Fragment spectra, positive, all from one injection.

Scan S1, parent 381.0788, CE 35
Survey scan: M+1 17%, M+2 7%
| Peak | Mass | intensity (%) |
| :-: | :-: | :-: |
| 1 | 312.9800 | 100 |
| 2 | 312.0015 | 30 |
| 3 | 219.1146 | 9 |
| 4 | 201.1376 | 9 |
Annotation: Likely inorganic or metal-containing ion. This scan alone may not settle the call. Eluted at 6.7 min.

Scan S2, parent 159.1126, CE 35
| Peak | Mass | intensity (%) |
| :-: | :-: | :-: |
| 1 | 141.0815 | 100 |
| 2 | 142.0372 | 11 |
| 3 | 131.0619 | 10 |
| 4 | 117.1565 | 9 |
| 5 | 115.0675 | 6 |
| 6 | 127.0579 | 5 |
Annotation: Ion formula C7H15N2O2+; adduct and structure open. This scan alone may not settle the call. Much of the strong signal is not assigned to this ion. Eluted at 7.2 min.

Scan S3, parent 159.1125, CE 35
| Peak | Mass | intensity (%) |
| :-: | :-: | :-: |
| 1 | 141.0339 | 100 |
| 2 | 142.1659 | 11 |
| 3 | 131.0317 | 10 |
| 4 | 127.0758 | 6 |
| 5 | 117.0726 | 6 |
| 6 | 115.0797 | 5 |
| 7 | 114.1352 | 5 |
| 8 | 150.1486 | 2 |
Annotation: Ion formula C7H15N2O2+; adduct and structure open. This scan alone may not settle the call. Much of the strong signal is not assigned to this ion. Eluted at 7.1 min.

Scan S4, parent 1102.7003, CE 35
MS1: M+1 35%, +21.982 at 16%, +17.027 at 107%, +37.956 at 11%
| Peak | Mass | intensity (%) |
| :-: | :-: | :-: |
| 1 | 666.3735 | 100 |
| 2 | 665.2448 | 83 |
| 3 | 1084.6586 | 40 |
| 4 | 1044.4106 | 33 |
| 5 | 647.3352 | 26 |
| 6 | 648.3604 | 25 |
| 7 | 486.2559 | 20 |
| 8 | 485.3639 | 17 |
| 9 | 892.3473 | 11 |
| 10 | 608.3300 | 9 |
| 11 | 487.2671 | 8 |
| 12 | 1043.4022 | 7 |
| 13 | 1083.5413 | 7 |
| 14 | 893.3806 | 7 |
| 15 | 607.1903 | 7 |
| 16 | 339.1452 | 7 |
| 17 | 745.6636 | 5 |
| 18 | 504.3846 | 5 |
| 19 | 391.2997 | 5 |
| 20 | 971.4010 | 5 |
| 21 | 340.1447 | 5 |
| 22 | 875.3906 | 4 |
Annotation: [M+H]+ of C60H92N8O11; a weak lead is Aureobasidin A, CCC(C)C1NC(=O)C2CCCN2C(=O)C(Cc2ccccc2)N(C)C(=O)C(Cc2ccccc2)NC(=O)C(C(C)C)N(C)C(=O)C(C(C)CC)OC(=O)C(C(C)(C)O)N(C)C(=O)C(CC(C)C)NC(=O)C(C(C)C)N(C)C1=O or something close to it. What was isolated is the M+1 isotope of that ion. Eluted at 8.2 min.

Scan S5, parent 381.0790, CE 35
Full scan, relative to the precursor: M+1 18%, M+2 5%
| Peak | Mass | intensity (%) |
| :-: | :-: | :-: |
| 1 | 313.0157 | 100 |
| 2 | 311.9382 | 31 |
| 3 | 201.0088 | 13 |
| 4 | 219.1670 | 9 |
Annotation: Likely inorganic or metal-containing ion. This scan alone may not settle the call. Eluted at 6.6 min.

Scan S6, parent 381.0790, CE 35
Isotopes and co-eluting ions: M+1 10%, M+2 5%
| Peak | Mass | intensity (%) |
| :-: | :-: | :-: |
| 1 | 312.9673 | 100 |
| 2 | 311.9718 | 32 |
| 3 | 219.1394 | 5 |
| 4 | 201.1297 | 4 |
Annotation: Likely inorganic or metal-containing ion. Eluted at 6.7 min.

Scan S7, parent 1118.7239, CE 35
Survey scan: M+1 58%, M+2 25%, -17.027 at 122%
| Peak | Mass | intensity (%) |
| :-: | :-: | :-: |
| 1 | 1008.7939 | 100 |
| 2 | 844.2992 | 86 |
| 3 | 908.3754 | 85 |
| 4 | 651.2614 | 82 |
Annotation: Tentative composition C60H96N9O11+. Another ion of the same compound would help confirm this. Much of the strong signal is not assigned to this ion. Eluted at 8.2 min.

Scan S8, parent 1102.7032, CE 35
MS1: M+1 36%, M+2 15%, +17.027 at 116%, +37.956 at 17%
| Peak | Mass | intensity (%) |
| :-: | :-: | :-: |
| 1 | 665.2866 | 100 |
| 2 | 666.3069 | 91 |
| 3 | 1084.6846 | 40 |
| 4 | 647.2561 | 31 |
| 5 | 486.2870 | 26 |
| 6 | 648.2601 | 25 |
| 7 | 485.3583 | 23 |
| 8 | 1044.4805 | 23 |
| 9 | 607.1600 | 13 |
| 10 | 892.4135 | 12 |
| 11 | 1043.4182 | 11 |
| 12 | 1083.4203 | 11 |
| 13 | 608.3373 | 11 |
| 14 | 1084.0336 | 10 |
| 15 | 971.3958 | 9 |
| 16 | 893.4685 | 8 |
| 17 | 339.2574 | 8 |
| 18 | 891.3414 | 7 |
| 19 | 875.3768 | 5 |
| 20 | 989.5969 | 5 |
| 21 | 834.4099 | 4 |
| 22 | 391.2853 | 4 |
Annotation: [M+H]+ of C60H92N8O11; a weak lead is Aureobasidin A, CCC(C)C1NC(=O)C2CCCN2C(=O)C(Cc2ccccc2)N(C)C(=O)C(Cc2ccccc2)NC(=O)C(C(C)C)N(C)C(=O)C(C(C)CC)OC(=O)C(C(C)(C)O)N(C)C(=O)C(CC(C)C)NC(=O)C(C(C)C)N(C)C1=O or something close to it. What was isolated is the M+1 isotope of that ion. Eluted at 7.7 min.

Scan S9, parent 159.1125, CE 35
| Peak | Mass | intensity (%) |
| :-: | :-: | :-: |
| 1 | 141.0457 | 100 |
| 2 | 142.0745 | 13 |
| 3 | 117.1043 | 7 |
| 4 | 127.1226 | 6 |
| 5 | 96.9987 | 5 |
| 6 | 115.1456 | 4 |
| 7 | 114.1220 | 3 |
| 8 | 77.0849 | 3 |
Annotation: Ion formula C7H15N2O2+; adduct and structure open. This scan alone may not settle the call. Much of the strong signal is not assigned to this ion. Eluted at 7.3 min.

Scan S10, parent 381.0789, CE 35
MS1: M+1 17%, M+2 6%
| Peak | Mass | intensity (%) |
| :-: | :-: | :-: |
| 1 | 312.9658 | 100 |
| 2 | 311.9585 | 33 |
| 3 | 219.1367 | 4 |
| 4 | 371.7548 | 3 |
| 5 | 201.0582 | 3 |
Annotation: Likely inorganic or metal-containing ion. Eluted at 6.8 min.

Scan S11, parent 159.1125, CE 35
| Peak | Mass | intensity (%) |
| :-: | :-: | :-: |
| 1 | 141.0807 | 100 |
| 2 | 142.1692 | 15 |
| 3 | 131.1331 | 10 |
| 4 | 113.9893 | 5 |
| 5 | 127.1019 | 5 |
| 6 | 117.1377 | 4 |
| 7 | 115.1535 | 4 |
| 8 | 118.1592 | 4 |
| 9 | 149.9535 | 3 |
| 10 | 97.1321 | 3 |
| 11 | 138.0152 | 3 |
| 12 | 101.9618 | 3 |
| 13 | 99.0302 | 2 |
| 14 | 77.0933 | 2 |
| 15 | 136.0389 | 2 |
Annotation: Ion formula C7H15N2O2+; adduct and structure open. This scan alone may not settle the call. Much of the strong signal is not assigned to this ion. Eluted at 7.2 min.

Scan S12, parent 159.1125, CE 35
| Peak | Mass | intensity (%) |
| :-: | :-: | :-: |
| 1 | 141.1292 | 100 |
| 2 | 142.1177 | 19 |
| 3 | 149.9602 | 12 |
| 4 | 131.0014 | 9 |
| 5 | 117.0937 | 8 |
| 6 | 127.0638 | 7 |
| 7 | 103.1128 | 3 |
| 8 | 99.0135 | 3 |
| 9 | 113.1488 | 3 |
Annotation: Ion formula C7H15N2O2+; adduct and structure open. This scan alone may not settle the call. Much of the strong signal is not assigned to this ion. The spectrum may be mixed. Eluted at 7.3 min.

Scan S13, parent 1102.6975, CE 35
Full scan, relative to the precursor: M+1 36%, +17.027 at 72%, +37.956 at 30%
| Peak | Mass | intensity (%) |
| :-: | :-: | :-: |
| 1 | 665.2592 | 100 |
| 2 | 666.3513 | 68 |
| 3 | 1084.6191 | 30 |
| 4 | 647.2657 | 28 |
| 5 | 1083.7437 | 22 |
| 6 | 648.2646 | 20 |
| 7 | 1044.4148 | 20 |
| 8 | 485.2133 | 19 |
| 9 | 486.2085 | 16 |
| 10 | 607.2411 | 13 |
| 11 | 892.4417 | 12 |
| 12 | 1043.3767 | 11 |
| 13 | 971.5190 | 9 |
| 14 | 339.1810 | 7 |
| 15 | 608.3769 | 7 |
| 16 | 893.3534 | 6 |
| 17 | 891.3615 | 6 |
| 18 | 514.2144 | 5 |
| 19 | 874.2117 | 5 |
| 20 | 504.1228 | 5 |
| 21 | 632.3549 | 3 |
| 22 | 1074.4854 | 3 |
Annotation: [M+H]+ of C60H92N8O11; a weak lead is Aureobasidin A, CCC(C)C1NC(=O)C2CCCN2C(=O)C(Cc2ccccc2)N(C)C(=O)C(Cc2ccccc2)NC(=O)C(C(C)C)N(C)C(=O)C(C(C)CC)OC(=O)C(C(C)(C)O)N(C)C(=O)C(CC(C)C)NC(=O)C(C(C)C)N(C)C1=O or something close to it. What was isolated is the M+1 isotope of that ion. Eluted at 7.5 min.

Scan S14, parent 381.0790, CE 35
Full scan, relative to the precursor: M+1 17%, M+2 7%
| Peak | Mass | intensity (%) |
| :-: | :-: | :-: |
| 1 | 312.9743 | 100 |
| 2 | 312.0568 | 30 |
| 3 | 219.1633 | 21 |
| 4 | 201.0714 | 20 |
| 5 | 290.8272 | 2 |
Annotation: Likely inorganic or metal-containing ion. This scan alone may not settle the call. Eluted at 6.6 min.

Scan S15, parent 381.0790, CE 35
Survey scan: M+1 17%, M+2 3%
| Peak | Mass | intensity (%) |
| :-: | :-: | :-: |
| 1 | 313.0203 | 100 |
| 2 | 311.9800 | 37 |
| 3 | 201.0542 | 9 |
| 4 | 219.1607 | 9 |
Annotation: Likely inorganic or metal-containing ion. This scan alone may not settle the call. Eluted at 6.7 min.

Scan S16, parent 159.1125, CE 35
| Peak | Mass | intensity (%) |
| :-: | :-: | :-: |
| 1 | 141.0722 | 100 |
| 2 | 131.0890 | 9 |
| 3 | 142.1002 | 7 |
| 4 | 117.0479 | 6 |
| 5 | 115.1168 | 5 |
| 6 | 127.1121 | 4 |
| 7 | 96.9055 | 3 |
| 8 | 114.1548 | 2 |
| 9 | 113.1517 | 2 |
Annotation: Ion formula C7H15N2O2+; adduct and structure open. This scan alone may not settle the call. Much of the strong signal is not assigned to this ion. Eluted at 7.1 min.

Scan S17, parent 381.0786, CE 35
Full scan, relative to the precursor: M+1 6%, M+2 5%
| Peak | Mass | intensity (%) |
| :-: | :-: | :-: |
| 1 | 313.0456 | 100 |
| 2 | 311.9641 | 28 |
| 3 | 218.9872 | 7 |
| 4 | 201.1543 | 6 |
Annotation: Likely inorganic or metal-containing ion. This scan alone may not settle the call. Eluted at 6.8 min.

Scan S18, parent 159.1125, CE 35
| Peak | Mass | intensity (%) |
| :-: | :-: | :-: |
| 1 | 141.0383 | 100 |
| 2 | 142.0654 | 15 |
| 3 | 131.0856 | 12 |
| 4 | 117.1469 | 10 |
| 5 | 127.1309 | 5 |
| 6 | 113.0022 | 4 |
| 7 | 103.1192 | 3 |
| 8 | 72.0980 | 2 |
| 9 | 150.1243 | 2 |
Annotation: Ion formula C7H15N2O2+; adduct and structure open. This scan alone may not settle the call. Much of the strong signal is not assigned to this ion. Eluted at 7.2 min.

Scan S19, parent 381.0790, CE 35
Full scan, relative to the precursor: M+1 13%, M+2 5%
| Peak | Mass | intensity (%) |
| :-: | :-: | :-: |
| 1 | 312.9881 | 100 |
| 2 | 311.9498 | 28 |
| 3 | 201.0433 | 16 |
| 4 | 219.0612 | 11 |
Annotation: Likely inorganic or metal-containing ion. This scan alone may not settle the call. Eluted at 6.6 min.

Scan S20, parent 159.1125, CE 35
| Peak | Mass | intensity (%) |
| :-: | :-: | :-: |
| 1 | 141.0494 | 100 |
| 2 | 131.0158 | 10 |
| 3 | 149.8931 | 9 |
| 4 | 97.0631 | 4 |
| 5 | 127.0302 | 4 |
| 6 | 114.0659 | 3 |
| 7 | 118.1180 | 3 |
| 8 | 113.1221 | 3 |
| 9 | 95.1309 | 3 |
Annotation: Ion formula C7H15N2O2+; adduct and structure open. This scan alone may not settle the call. Much of the strong signal is not assigned to this ion. Eluted at 7.4 min.

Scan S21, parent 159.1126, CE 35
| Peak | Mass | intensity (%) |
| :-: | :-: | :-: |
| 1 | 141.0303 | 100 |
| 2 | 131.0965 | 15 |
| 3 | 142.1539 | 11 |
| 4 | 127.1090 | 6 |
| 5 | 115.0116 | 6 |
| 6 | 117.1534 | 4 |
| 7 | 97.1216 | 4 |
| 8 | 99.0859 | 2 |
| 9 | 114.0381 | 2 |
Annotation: Ion formula C7H15N2O2+; adduct and structure open. This scan alone may not settle the call. Much of the strong signal is not assigned to this ion. Eluted at 7.1 min.

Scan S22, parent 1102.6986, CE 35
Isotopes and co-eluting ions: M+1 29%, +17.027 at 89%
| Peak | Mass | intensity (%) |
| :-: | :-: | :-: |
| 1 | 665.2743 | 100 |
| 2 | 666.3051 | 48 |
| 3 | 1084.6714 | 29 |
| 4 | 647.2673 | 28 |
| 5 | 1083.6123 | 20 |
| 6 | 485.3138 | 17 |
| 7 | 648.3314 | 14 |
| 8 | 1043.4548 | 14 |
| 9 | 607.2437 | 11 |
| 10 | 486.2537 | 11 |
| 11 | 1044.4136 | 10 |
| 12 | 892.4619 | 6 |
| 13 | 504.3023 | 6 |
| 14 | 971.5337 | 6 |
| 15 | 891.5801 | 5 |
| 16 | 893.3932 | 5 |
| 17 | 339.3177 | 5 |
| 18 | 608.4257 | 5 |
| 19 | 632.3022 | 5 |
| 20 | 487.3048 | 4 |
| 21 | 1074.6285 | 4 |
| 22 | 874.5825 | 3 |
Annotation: [M+H]+ of C60H92N8O11; a weak lead is Aureobasidin A, CCC(C)C1NC(=O)C2CCCN2C(=O)C(Cc2ccccc2)N(C)C(=O)C(Cc2ccccc2)NC(=O)C(C(C)C)N(C)C(=O)C(C(C)CC)OC(=O)C(C(C)(C)O)N(C)C(=O)C(CC(C)C)NC(=O)C(C(C)C)N(C)C1=O or something close to it. What was isolated is the M+1 isotope of that ion. Eluted at 8.2 min.

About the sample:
Organism listed for the study: Brassica oleracea var. capitata
Mass spectrometer: LTQ-FT (Thermo Fisher Scientific)
Sample: organism: Brassica oleracea var. capitata; cultivar: Hatukoi; tissue: leaf
Data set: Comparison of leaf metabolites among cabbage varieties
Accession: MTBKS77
